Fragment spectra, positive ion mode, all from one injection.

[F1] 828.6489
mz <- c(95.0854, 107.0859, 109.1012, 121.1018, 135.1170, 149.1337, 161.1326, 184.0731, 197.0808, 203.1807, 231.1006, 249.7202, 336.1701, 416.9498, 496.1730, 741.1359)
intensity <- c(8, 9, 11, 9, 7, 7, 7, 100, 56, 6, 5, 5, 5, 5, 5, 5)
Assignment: Tentative composition C47H91NO8P+. Class: Glycerophospholipids. This scan alone may not settle the call. tR 16.9 min. Energy setting: 30.
Fragment ions: 95.0854 C7H11+ | 107.0859 C8H11+ | 109.1012 C8H13+ | 121.1018 C9H13+ | 135.1170 C10H15+ | 161.1326 C12H17+ | 184.0731 C5H15NO4P+ | 197.0808 C10H13O4+ | 231.1006 C14H15O3+

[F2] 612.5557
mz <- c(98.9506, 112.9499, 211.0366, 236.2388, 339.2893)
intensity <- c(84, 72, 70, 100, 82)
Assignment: Tentative composition C37H74NO5+. Some main peaks are unassigned, so the spectrum may be mixed. tR 16.8 min. Energy setting: 30.

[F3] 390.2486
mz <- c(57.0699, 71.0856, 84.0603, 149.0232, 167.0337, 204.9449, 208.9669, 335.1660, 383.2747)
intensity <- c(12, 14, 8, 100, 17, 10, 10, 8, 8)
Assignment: Small ions: 71.0856 C5H11+, 57.0699 C4H9+. No formula scored well. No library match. tR 16.8 min. Energy setting: 30.

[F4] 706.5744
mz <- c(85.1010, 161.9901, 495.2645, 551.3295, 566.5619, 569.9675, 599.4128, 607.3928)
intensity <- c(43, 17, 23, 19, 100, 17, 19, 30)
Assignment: Ion formula C39H81NO7P+; adduct and structure open. Class: Glycerophospholipids. This scan alone may not settle the call. tR 16.8 min. Energy setting: 30.
Fragment ions: 85.1010 C6H13+

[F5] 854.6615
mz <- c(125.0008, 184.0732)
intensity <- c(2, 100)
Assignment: Tentative composition C49H93NO8P+. tR 16.8 min. Energy setting: 30.
Fragment ions: 184.0732 C5H15NO4P+

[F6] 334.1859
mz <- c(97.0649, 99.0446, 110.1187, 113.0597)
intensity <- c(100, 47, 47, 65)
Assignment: Ion formula C15H28NO7+; adduct and structure open. This scan alone may not settle the call. tR 16.9 min. Energy setting: 30.
Fragment ions: 97.0649 C6H9O+ | 99.0446 C5H7O2+ | 113.0597 C6H9O2+

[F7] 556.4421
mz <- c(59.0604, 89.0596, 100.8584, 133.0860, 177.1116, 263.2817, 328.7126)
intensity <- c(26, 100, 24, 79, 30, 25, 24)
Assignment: Tentatively Octaethylene glycol monododecyl ether, CCCCCCCCCCCCOCCOCCOCCOCCOCCOCCOCCOCCO or a related isomer (C28H58O9, [M+NH4]+). Class: Organooxygen compounds. tR 16.8 min. Energy setting: 30.
Possible structures for C28H58O9 [M+NH4]+ (probability): Octaethylene glycol monododecyl ether, CCCCCCCCCCCCOCCOCCOCCOCCOCCOCCOCCOCCO (43%) | other (57%)
Fragment ions: 89.0596 C4H9O2+ | 133.0860 C6H13O3+ | 177.1116 C8H17O4+

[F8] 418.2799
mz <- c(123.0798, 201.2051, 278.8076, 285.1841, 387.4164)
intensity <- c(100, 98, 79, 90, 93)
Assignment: Tentative composition C21H40NO7+. Another ion of the same compound would help confirm this. Some main peaks are unassigned, so the spectrum may be mixed. The spectrum may be mixed. tR 16.8 min. Energy setting: 30.

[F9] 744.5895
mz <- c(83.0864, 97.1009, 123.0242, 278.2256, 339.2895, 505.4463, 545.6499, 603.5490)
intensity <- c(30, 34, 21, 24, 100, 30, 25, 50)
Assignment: Tentatively the lipid PE 37:0 (C42H84NO8P, [M+H-H2O]+). tR 16.8 min. Energy setting: 30.
Fragment ions: 97.1009 C7H13+ | 339.2895 C21H39O3+

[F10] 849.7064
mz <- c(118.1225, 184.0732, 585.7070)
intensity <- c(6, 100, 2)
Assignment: Ion formula C47H98N2O8P+; adduct and structure open. This scan alone may not settle the call. tR 16.9 min. Energy setting: 30.
Fragment ions: 118.1225 C6H16NO+ | 184.0732 C5H15NO4P+

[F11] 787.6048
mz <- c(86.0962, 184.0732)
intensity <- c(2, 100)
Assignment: Ion formula C44H85NO8P+; adduct and structure open. Class: Glycerophospholipids. What was isolated is the M+1 isotope of that ion. The spectrum may be mixed. tR 16.8 min. Energy setting: 30.

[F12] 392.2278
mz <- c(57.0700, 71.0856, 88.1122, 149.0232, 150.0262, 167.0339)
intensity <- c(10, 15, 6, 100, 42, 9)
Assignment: Tentative composition C18H34NO8+. This spectrum alone may not be enough to confirm it. The spectrum may be mixed. tR 16.8 min. Energy setting: 30.
Fragment ions: 57.0700 C4H9+ | 71.0856 C5H11+ | 149.0232 C8H5O3+ | 167.0339 C8H7O4+

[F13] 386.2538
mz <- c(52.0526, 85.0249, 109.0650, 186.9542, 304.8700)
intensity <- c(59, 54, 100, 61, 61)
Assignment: Tentative composition C20H36NO6+. Some main peaks are unassigned, so the spectrum may be mixed. tR 16.8 min. Energy setting: 30.

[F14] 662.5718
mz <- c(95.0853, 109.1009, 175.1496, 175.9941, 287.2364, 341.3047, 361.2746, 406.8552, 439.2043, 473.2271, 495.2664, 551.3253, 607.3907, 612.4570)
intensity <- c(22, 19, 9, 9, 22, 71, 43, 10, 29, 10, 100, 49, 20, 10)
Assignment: Ion formula C41H76NO5+; adduct and structure open. Some main peaks are unassigned, so the spectrum may be mixed. tR 16.8 min. Energy setting: 30.

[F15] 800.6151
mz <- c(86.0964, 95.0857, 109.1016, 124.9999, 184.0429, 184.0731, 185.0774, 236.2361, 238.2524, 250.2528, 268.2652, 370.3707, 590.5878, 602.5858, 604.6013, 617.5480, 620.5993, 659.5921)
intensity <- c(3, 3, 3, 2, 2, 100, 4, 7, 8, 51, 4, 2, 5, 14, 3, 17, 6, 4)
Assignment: Tentative composition C45H87NO8P+. The spectrum may be mixed. tR 16.9 min. Energy setting: 30.
Fragment ions: 184.0731 C5H15NO4P+ | 236.2361 C16H30N+ | 238.2524 C16H32N+ | 250.2528 C17H32N+ | 590.5878 C39H76NO2+ | 602.5858 C40H76NO2+ | 617.5480 C40H73O4+

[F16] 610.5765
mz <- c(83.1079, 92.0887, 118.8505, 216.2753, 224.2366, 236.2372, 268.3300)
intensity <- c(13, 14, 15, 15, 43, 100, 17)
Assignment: Tentatively the lipid Cer 38:1;O3 (C38H75NO4, [M+H]+). tR 16.8 min. Energy setting: 30.
Fragment ions: 224.2366 C15H30N+ | 236.2372 C16H30N+

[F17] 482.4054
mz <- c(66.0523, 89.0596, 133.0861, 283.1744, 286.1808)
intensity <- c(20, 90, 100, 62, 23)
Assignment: C25H56NO7+; most likely C25H52O7 as [M+NH4]+. No structure assigned. Class: Organooxygen compounds. This scan alone may not settle the call. tR 16.8 min. Energy setting: 30.
Possible structures for C25H52O7 [M+NH4]+ (probability): CCCCCCCCCCCCCOCCOCCOCCOCCOCCOCCO (30%) | CCCCCCCCCCCC(C)OCCOCCOCCOCCOCCOCCO (in silico) (4%) | CC(C)CCCCCCCCCCOCCOCCOCCOCCOCCOCCO (3%) | other (63%)
Fragment ions: 283.1744 C12H27O7+

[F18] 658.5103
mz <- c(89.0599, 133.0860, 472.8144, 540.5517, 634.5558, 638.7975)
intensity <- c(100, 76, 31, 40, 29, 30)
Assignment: Tentative composition C33H72NO11+. tR 16.8 min. Energy setting: 30.
Possible structures for C33H68O11 [M+NH4]+ (probability): C13-Alcohol-10-ethoxylate, CCCCCCCCCCCCCOCCOCCOCCOCCOCCOCCOCCOCCOCCOCCO (16%) | other (84%)
Fragment ions: 89.0599 C4H9O2+ | 133.0860 C6H13O3+

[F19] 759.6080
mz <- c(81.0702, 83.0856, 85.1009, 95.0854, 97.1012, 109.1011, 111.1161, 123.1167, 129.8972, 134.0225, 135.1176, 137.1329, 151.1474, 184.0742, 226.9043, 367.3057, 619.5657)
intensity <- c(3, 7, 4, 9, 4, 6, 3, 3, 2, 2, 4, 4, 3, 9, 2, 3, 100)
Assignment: Tentative composition C43H85NO7P+. What was isolated is the M+1 isotope of that ion. tR 16.9 min. Energy setting: 30.

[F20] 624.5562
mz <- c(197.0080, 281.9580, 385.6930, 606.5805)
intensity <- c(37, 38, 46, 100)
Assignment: Likely inorganic or metal-containing ion. tR 16.9 min. Energy setting: 30.

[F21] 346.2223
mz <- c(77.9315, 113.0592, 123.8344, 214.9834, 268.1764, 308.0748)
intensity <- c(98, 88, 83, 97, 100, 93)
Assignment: Tentative composition C17H32NO6+. This scan alone may not settle the call. Some main peaks are unassigned, so the spectrum may be mixed. tR 16.9 min. Energy setting: 30.

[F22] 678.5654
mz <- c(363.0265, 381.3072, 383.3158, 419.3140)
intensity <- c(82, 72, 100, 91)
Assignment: Tentative composition C41H76NO6+. tR 16.9 min. Energy setting: 30.
Fragment ions: 383.3158 C23H43O4+ | 419.3140 C26H43O4+

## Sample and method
Species: Caenorhabditis elegans
Instrument: Thermo Orbitrap ID-X Tribrid
Sample metadata: time: day 1 adult; medium: NGM plates with OP50, 51 mM NaCl; genotype: wild type; method: positive mode lipidomics, C18; material: whole worms (day 1 adults); sample source: C.Elegans tissue
Data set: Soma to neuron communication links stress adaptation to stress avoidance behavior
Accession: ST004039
